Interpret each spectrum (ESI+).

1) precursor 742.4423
strong (>30%): 70.064 [C4H8N+] 86.096 [C5H12N+] 155.081 [C7H11N2O2+] 183.149 211.144 233.128 [C13H17N2O2+] 376.186 632.309 742.444 [precursor]
medium (5-30%): 110.071 [C5H8N3+] 116.070 [C5H10NO2+] 127.087 [C6H11N2O+] 217.133 [C13H17N2O+] 229.154 231.171 245.128 [C14H17N2O2+] 261.123 [C14H17N2O3+] 284.139
Result: Tentatively CCC(C)C(NC(=O)C1CCCN1C(=O)C(Cc1ccccc1)NC(=O)C1CCCN1C(=O)CN)C(=O)NC(CC(C)C)C(=O)NC(C(=O)O)C(C)C or a related isomer (C38H59N7O8, [M+H]+). Confidence 0.51. RT = 404 s.
Candidates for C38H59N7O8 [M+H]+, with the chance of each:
- CCC(C)C(NC(=O)C(NC(=O)C1CCCN1C(=O)C(Cc1ccccc1)NC(=O)C1CCCN1C(=O)CN)C(C)CC)C(=O)NC(C(=O)O)C(C)C 0.27
- CCC(C)C(NC(=O)C1CCCN1C(=O)C(Cc1ccccc1)NC(=O)C1CCCN1C(=O)CN)C(=O)NC(CC(C)C)C(=O)NC(C(=O)O)C(C)C 0.10
- not listed 0.63

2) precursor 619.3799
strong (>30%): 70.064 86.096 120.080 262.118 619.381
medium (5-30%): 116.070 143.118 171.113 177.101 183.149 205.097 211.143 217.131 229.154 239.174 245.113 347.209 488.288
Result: Small ions: 116.070 C5H10NO2+, 86.096 C5H12N+. Commonly read as 86.096 (leucine or isoleucine immonium), though other structures fit. RT = 405 s

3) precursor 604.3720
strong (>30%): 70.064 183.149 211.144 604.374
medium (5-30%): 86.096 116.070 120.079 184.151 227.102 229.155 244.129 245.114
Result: Small ions: 116.070 C5H10NO2+, 86.096 C5H12N+, 70.064 C4H8N+. Commonly read as 86.096 (leucine or isoleucine immonium), 70.064 (proline immonium), though other structures fit. RT = 440 s

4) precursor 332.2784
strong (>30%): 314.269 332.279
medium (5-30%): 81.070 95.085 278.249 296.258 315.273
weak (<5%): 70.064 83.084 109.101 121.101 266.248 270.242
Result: Ion C18H38NO4+, likely [M+H]+ of C18H37NO4; structure open. RT = 478 s

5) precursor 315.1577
strong (>30%): 103.053 [C8H7+] 131.049 [C9H7O+] 177.054 [C10H9O3+]
medium (5-30%): 79.053 [C6H7+] 83.048 [C5H7O+] 91.054 [C7H7+] 93.069 [C7H9+] 105.070 [C8H9+] 107.048 [C7H7O+] 119.085 [C9H11+] 121.065 [C8H9O+] 128.061 129.069 [C10H9+] 132.053 133.064 [C9H9O+] 145.063 149.060 [C9H9O2+] 197.095 [C14H13O+]
Result: Ion C19H23O4+, likely [M+H]+ of C19H22O4; structure open. Confidence 0.86. RT = 509 s

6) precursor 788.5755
strong (>30%): 647.560 [C41H75O5+] 788.579 [precursor]
medium (5-30%): 81.069 [C6H9+] 83.085 [C6H11+] 95.085 [C7H11+] 97.101 [C7H13+] 109.101 [C8H13+] 123.117 [C9H15+] 135.117 [C10H15+] 149.132 [C11H17+] 155.011 195.002 261.259 279.269 322.311 353.306 [C25H39N+•] 369.300 [C22H41O4+] 648.568 [C37H79NO5P+]
Result: Likely the lipid PE 38:2;O (C43H82NO9P, [M+H]+). Confidence 0.76. RT = 914 s

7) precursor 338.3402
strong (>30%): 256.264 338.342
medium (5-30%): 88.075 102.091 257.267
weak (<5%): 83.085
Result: Small ions: 102.091 C5H12NO+, 88.075 C4H10NO+. RT = 1031 s

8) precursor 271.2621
strong (>30%): 271.263 [precursor]
medium (5-30%): 83.085 [C6H11+] 103.075 [C5H11O2+] 117.090 [C6H13O2+]
Result: Tentatively Methyl hexadecanoate, CCCCCCCCCCCCCCCC(=O)OC or a related isomer (C17H34O2, [M+H]+). Confidence 0.52. RT = 1075 s.
Candidates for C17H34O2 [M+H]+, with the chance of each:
- Methyl hexadecanoate, CCCCCCCCCCCCCCCC(=O)OC 0.41
- Ethyl pentadecanoate, CCCCCCCCCCCCCCC(=O)OCC 0.06
- not listed 0.53

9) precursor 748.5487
strong (>30%): 81.069 [C6H9+] 83.085 [C6H11+] 95.085 [C7H11+] 97.101 [C7H13+] 109.100 [C8H13+] 111.116 [C8H15+] 121.100 [C9H13+] 123.117 [C9H15+] 135.116 [C10H15+] 239.236 [C16H31O+] 279.267 [C19H35O+] 313.274 [C22H35N+•] 322.310 [C21H40NO+] 329.269 [C22H35NO+•] 353.306 [C25H39N+•] 607.530
medium (5-30%): 608.535 748.548 [precursor]
Result: Ion C40H79NO9P+, likely [M+H]+ of C40H78NO9P; structure open. Class: Glycerophospholipids. Confidence 0.92. RT = 1172 s

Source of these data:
Source: Burkholderia
Acquired on: impact
Sample metadata: time: 24 h; extract: solid-phase extraction; medium: LB; strain: Burkholderia multivorans ATCC 17616
Dataset: Burkholderia trimethoprim LB
MassIVE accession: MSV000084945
